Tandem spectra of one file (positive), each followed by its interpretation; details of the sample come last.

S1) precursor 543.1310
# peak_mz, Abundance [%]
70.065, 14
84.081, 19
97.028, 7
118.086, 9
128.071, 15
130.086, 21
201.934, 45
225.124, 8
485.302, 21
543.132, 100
By mass alone: 128.071 C6H10NO2+, 118.086 C5H12NO2+, 84.081 C5H10N+, 70.065 C4H8N+. Often a marker: 84.081 (lysine or pipecolate immonium), 70.065 (proline immonium); isomers are possible. Retention 17 s.

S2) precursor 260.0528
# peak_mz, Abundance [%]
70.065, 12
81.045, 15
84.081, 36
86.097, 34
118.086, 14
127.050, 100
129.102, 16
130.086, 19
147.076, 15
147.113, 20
Best ion formula, uncertain: C8H15KNO6+. This ion alone may not settle the call. Much of the strong signal is not assigned to this ion. Retention 18 s.

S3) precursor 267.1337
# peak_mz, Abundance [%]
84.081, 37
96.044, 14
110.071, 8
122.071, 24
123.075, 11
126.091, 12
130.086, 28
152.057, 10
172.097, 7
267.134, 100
Best ion formula, uncertain: C13H19N2O4+. Retention 19 s.
Possible structures for C13H19N2O4 [M]+ (probability): 0.22 CC(=O)NC(CCCC[n+]1cccc(O)c1)C(=O)O (in silico); 0.78 something else
Assigned peaks: 84.081 C5H10N+; 96.044 C5H6NO+; 126.091 C7H12NO+; 130.086 C6H12NO2+; 172.097 C8H14NO3+ loss of C5H5NO; 267.134 C13H19N2O4+ precursor

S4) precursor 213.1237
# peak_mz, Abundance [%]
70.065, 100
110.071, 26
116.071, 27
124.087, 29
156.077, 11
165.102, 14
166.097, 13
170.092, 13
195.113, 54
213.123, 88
Likely formula C10H16N2O3 ([M+H]+, ion C10H17N2O3+). Likely class: Carboxylic acids and derivatives. Retention 19 s.
Possible structures for C10H16N2O3 [M+H]+ (probability): 0.15 Pro-Pro, O=C(O)C1CCCN1C(=O)C1CCCN1; 0.85 something else
Assigned peaks: 70.065 C4H8N+; 116.071 C5H10NO2+ loss of C5H7NO; 165.102 C9H13N2O+ loss of CH4O2; 195.113 C10H15N2O2+ loss of H2O; 213.123 C10H17N2O3+ precursor

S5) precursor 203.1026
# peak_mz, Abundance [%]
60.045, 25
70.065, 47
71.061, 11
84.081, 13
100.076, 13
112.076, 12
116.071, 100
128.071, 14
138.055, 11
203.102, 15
Tentatively Ser-Pro, NC(CO)C(=O)N1CCCC1C(=O)O or a related isomer (C8H14N2O4, [M+H]+). Retention 20 s.
Possible structures for C8H14N2O4 [M+H]+ (probability): 0.64 Ser-Pro, NC(CO)C(=O)N1CCCC1C(=O)O; 0.36 something else
Assigned peaks: 60.045 C2H6NO+; 70.065 C4H8N+; 71.061 C3H7N2+; 84.081 C5H10N+; 100.076 C5H10NO+; 112.076 C6H10NO+ loss of C2H5NO3; 116.071 C5H10NO2+ loss of C3H5NO2; 128.071 C6H10NO2+ loss of C2H5NO2; 138.055 C7H8NO2+ loss of CH7NO2; 203.102 C8H15N2O4+ precursor

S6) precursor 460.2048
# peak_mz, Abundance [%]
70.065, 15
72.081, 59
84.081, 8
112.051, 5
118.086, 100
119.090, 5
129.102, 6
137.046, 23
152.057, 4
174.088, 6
By mass alone: 118.086 C5H12NO2+, 84.081 C5H10N+, 72.081 C4H10N+, 70.065 C4H8N+. Often a marker: 70.065 (proline immonium); isomers are possible. Retention 20 s.

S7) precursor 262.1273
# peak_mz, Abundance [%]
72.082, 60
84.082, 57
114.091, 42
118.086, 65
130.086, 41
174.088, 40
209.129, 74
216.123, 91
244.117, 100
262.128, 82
Ion formula C11H20NO6+; adduct and structure open. Likely class: Carboxylic acids and derivatives. A better scan would help confirm this. Retention 21 s.
Possible structures for C11H21NO7 [M+H-H2O]+ (probability): 0.05 CC(C)C(NCC(=O)C(O)C(O)C(O)CO)C(=O)O; 0.04 Fructosyl valine, CC(C)C(NC1(CO)OC(CO)C(O)C1O)C(=O)O; 0.04 N-(1-Deoxy-1-fructosyl)valine, CC(C)C(NCC1(O)OC(CO)C(O)C1O)C(=O)O; 0.87 something else
Assigned peaks: 114.091 C6H12NO+; 118.086 C5H12NO2+; 130.086 C6H12NO2+; 216.123 C10H18NO4+ loss of CH2O2; 244.117 C11H18NO5+ loss of H2O; 262.128 C11H20NO6+ precursor

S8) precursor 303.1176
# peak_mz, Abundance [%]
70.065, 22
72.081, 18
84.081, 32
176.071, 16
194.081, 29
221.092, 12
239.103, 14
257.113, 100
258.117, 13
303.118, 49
Likely formula C12H18N2O7 ([M+H]+, ion C12H19N2O7+). Retention 22 s.
Assigned peaks: 70.065 C4H8N+; 72.081 C4H10N+; 84.081 C5H10N+; 176.071 C10H10NO2+; 194.081 C10H12NO3+; 221.092 C11H13N2O3+ loss of CH6O4; 239.103 C11H15N2O4+ loss of CH2O2 + H2O; 257.113 C11H17N2O5+ loss of CH2O2; 303.118 C12H19N2O7+ precursor

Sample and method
Organism or sample type: Mus musculus
Instrument: QExactive
Strain: DBA/2J
Material: feces
Time: 1 week
Title: Mouse Paroxetine administration
